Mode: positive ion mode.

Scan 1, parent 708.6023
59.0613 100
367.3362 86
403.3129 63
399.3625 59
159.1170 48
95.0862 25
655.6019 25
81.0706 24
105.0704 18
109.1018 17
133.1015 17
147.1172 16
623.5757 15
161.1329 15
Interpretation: Best ion formula, uncertain: C44H83ClNO3+. Retention time: 1020 s.
Fragment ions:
- 81.0706 C6H9+
- 95.0862 C7H11+
- 105.0704 C8H9+
- 109.1018 C8H13+
- 133.1015 C10H13+
- 147.1172 C11H15+
- 159.1170 C12H15+
- 161.1329 C12H17+
- 367.3362 C27H43+

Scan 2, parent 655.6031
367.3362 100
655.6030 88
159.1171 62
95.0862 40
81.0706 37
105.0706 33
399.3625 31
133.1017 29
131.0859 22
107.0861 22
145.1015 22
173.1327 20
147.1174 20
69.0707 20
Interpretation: Ion C44H79O3+, likely [M+H]+ of C44H78O3; structure open. Retention time: 1021 s.
Fragment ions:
- 69.0707 C5H9+
- 81.0706 C6H9+
- 95.0862 C7H11+
- 105.0706 C8H9+
- 107.0861 C8H11+
- 131.0859 C10H11+
- 133.1017 C10H13+
- 145.1015 C11H13+
- 147.1174 C11H15+
- 159.1171 C12H15+
- 173.1327 C13H17+
- 367.3362 C27H43+
- 399.3625 C28H47O+
- 655.6030 C44H79O3+ (precursor)

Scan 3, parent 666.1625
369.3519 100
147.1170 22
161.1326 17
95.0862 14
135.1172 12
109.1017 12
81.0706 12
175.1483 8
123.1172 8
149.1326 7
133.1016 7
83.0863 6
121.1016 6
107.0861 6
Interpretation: Small ions: 133.1016 C10H13+, 123.1172 C9H15+, 121.1016 C9H13+, 109.1017 C8H13+, 107.0861 C8H11+, 95.0862 C7H11+, 83.0863 C6H11+, 81.0706 C6H9+. Retention time: 1022 s.

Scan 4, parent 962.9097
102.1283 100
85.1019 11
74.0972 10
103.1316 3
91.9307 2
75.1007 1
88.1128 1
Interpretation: Best ion formula, uncertain: C61H120NO6+. This scan alone may not settle the call. Retention time: 1023 s.
Fragment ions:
- 85.1019 C6H13+

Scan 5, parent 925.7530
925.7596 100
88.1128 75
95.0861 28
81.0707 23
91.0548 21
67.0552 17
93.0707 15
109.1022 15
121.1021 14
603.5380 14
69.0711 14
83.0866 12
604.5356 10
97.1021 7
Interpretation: Ion formula C57H106KO6+; adduct and structure open. Class: Glycerolipids. Another ion of the same compound would help confirm this. Retention time: 1024 s.
Fragment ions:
- 67.0552 C5H7+
- 69.0711 C5H9+
- 81.0707 C6H9+
- 83.0866 C6H11+
- 91.0548 C7H7+
- 93.0707 C7H9+
- 95.0861 C7H11+
- 97.1021 C7H13+
- 109.1022 C8H13+
- 121.1021 C9H13+
- 603.5380 C39H71O4+
- 925.7596 C57H106KO6+ (precursor)

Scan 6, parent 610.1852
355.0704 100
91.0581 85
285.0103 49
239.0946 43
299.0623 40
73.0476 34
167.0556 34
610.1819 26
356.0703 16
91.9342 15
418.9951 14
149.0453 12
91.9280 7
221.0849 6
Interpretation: Likely siloxane background ion. Retention time: 1027 s.

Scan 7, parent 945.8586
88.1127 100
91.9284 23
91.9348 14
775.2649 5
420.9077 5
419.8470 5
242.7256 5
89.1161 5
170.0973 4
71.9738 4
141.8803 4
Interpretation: Best ion formula, uncertain: C60H114NO6+. The selected precursor is its M+1 isotope peak. Retention time: 1028 s.

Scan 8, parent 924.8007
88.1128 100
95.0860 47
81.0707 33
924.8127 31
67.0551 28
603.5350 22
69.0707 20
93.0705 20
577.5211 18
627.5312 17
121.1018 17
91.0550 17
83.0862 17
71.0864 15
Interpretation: Best ion formula, uncertain: C58H108NaO6+. The selected precursor is its M+1 isotope peak. Retention time: 1030 s.

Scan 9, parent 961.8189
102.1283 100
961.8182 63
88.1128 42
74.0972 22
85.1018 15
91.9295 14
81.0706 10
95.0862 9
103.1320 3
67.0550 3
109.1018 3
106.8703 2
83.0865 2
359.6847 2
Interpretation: Ion formula C61H110NaO6+; adduct and structure open. This scan alone may not settle the call. Some main peaks are unassigned, so the spectrum may be mixed. Retention time: 1032 s.

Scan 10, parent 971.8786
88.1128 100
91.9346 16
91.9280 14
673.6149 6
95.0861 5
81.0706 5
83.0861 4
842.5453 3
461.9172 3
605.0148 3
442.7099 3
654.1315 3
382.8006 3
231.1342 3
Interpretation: Ion formula C62H116NO6+; adduct and structure open. Class: Glycerolipids. The selected precursor is its M+1 isotope peak. Retention time: 1032 s.

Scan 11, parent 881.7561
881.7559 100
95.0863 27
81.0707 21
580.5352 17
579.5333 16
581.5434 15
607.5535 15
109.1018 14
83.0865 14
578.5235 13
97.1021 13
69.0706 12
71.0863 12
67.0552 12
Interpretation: Small ions: 109.1018 C8H13+, 97.1021 C7H13+, 95.0863 C7H11+, 83.0865 C6H11+, 81.0707 C6H9+, 71.0863 C5H11+, 69.0706 C5H9+, 67.0552 C5H7+. Retention time: 1033 s.

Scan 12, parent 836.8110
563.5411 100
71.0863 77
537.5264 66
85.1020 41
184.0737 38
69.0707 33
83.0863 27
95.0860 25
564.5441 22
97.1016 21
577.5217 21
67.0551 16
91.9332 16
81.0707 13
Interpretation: Small ions: 97.1016 C7H13+, 95.0860 C7H11+, 85.1020 C6H13+, 83.0863 C6H11+, 81.0707 C6H9+, 71.0863 C5H11+, 69.0707 C5H9+, 67.0551 C5H7+. Retention time: 1035 s.

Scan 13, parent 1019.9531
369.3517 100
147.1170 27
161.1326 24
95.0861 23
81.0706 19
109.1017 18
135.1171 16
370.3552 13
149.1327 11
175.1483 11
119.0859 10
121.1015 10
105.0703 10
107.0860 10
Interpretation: Small ions: 119.0859 C9H11+, 109.1017 C8H13+, 107.0860 C8H11+, 105.0703 C8H9+, 95.0861 C7H11+, 81.0706 C6H9+. Retention time: 1036 s.

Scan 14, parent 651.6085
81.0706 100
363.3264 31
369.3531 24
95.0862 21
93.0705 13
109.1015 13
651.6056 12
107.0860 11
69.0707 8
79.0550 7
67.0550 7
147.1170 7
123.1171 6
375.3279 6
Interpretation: A weak lead: CE 18:1, C45H78O2, [M+H]+. Retention time: 1039 s.
Fragment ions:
- 67.0550 C5H7+
- 69.0707 C5H9+
- 79.0550 C6H7+
- 81.0706 C6H9+
- 93.0705 C7H9+
- 95.0862 C7H11+
- 107.0860 C8H11+
- 109.1015 C8H13+
- 123.1171 C9H15+
- 147.1170 C11H15+
- 363.3264 C24H43O2+
- 369.3531 C27H45+
- 375.3279 C25H43O2+
- 651.6056 C45H79O2+ (precursor)

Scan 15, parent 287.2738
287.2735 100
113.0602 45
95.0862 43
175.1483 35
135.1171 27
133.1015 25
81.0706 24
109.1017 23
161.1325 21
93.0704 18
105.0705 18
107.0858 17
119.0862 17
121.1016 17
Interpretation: Ion formula C21H35+; adduct and structure open. Retention time: 1039 s.
Fragment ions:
- 81.0706 C6H9+
- 93.0704 C7H9+
- 95.0862 C7H11+
- 105.0705 C8H9+
- 107.0858 C8H11+
- 109.1017 C8H13+
- 119.0862 C9H11+
- 121.1016 C9H13+
- 133.1015 C10H13+
- 135.1171 C10H15+
- 161.1325 C12H17+
- 175.1483 C13H19+
- 287.2735 C21H35+ (precursor)

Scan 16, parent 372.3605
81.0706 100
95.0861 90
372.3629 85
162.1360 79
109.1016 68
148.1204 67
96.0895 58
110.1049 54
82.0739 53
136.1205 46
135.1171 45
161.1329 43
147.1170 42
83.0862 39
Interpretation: Small ions: 109.1016 C8H13+, 95.0861 C7H11+, 83.0862 C6H11+, 81.0706 C6H9+. Retention time: 1040 s.

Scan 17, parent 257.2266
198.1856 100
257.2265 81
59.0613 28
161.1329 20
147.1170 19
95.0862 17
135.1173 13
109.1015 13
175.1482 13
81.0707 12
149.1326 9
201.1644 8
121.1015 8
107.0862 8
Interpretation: Ion formula C19H29+; adduct and structure open. Retention time: 1040 s.

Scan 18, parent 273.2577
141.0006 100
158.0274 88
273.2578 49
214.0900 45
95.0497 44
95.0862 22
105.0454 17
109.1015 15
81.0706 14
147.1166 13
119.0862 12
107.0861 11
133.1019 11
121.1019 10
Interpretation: Best ion formula, uncertain: C20H33+. Some main peaks are unassigned, so the spectrum may be mixed. Retention time: 1040 s.

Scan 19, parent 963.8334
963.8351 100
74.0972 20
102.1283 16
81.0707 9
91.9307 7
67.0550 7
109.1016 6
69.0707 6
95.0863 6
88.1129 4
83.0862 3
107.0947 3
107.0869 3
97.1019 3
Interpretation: Best ion formula, uncertain: C61H112NaO6+. Retention time: 1041 s.
Fragment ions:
- 67.0550 C5H7+
- 69.0707 C5H9+
- 81.0707 C6H9+
- 83.0862 C6H11+
- 95.0863 C7H11+
- 97.1019 C7H13+
- 107.0869 C8H11+
- 109.1016 C8H13+
- 963.8351 C61H112NaO6+ (precursor)

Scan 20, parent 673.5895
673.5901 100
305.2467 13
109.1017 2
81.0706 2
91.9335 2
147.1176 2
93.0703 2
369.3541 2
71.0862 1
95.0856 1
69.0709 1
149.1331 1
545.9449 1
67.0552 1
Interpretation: Ion C45H78NaO2+, likely [M+Na]+ of C45H78O2; structure open. Class: Steroids and steroid derivatives. This scan alone may not settle the call. Retention time: 1042 s.
Fragment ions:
- 67.0552 C5H7+
- 69.0709 C5H9+
- 71.0862 C5H11+
- 81.0706 C6H9+
- 93.0703 C7H9+
- 95.0856 C7H11+
- 109.1017 C8H13+
- 147.1176 C11H15+
- 149.1331 C11H17+
- 673.5901 C45H78NaO2+ (precursor)

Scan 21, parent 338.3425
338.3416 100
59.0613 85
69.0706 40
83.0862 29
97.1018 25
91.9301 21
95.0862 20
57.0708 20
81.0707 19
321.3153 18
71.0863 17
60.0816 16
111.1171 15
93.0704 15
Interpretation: Ion C22H44NO+, likely [M+H]+ of C22H43NO; structure open. Retention time: 1043 s.
Fragment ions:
- 57.0708 C4H9+
- 60.0816 C3H10N+
- 69.0706 C5H9+
- 71.0863 C5H11+
- 81.0707 C6H9+
- 83.0862 C6H11+
- 93.0704 C7H9+
- 95.0862 C7H11+
- 97.1018 C7H13+
- 111.1171 C8H15+
- 321.3153 C22H41O+ (NH3 lost)
- 338.3416 C22H44NO+ (precursor)

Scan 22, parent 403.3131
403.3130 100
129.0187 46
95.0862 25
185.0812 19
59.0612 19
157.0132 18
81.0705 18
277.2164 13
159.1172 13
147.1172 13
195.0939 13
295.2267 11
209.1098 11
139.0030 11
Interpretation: Small ions: 95.0862 C7H11+, 81.0705 C6H9+, 59.0612 C2H7N2+. Retention time: 1043 s.

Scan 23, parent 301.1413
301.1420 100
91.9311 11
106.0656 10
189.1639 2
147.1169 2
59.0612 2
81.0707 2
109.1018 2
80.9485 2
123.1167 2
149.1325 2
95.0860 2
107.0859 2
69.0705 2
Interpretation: Best ion formula, uncertain: C16H22NaO4+. This scan alone may not settle the call. Retention time: 1044 s.

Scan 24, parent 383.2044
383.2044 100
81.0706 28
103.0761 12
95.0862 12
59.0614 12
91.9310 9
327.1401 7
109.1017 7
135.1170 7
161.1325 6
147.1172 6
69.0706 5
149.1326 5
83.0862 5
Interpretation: Likely Tributyl citrate, CCCCOC(=O)CC(O)(CC(=O)OCCCC)C(=O)OCCCC (C18H32O7, [M+Na]+). Retention time: 1047 s.
Structure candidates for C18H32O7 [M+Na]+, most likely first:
- Tributyl citrate, CCCCOC(=O)CC(O)(CC(=O)OCCCC)C(=O)OCCCC, p=77%
- not listed, p=23%
Fragment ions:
- 69.0706 C5H9+
- 81.0706 C6H9+
- 83.0862 C6H11+
- 95.0862 C7H11+
- 103.0761 C5H11O2+ (*C(=O)OCCCC)
- 109.1017 C8H13+
- 135.1170 C10H15+
- 147.1172 C11H15+
- 149.1326 C11H17+
- 161.1325 C12H17+
- 383.2044 C18H32NaO7+ (precursor)

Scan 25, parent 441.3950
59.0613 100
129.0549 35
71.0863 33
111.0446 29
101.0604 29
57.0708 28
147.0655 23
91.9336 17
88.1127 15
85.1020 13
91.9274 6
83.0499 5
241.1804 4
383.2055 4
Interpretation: Ion C27H53O4+, likely [M+H]+ of C27H52O4; structure open. Retention time: 1051 s.
Structure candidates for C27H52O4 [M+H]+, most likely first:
- CCCCCCCCCCCCCOC(=O)CCCCC(=O)OCCCCCCCC (in silico), p=14%
- not listed, p=86%
Fragment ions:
- 57.0708 C4H9+
- 71.0863 C5H11+
- 83.0499 C5H7O+
- 85.1020 C6H13+
- 101.0604 C5H9O2+
- 111.0446 C6H7O2+
- 129.0549 C6H9O3+
- 147.0655 C6H11O4+

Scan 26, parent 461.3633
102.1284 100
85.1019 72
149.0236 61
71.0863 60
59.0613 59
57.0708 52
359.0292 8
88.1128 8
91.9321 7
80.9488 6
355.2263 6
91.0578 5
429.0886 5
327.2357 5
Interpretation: Ion C29H49O4+, likely [M+H]+ of C29H48O4; structure open. Retention time: 1053 s.
Fragment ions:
- 57.0708 C4H9+
- 71.0863 C5H11+
- 85.1019 C6H13+
- 149.0236 C8H5O3+

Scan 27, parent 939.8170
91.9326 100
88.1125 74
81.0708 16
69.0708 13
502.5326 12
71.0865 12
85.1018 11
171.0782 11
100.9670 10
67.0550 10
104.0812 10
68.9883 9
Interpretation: Small ions: 104.0812 C3H10N3O+, 88.1125 C5H14N+, 85.1018 C6H13+, 81.0708 C6H9+, 71.0865 C5H11+, 69.0708 C5H9+, 67.0550 C5H7+. Retention time: 1056 s.

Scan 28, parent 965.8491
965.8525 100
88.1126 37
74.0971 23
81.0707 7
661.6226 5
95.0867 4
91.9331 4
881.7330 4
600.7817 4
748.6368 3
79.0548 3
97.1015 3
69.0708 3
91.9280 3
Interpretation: Ion formula C61H114NaO6+; adduct and structure open. Another ion of the same compound would help confirm this. Retention time: 1057 s.

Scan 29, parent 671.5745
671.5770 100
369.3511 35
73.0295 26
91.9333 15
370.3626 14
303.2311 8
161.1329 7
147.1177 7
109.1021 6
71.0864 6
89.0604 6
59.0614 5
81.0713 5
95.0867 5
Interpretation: Best ion formula, uncertain: C45H76NaO2+. Retention time: 1061 s.
Fragment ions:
- 71.0864 C5H11+
- 73.0295 C3H5O2+
- 81.0713 C6H9+
- 95.0867 C7H11+
- 109.1021 C8H13+
- 147.1177 C11H15+
- 161.1329 C12H17+
- 671.5770 C45H76NaO2+ (precursor)

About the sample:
Source: Homo sapiens
Acquired on: Q-Exactive
Preparation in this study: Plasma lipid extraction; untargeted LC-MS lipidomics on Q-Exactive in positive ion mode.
Clinical group: early-stage lung cancer
Method: positive mode LC-MS, Q-Exactive
Material: plasma
Dataset: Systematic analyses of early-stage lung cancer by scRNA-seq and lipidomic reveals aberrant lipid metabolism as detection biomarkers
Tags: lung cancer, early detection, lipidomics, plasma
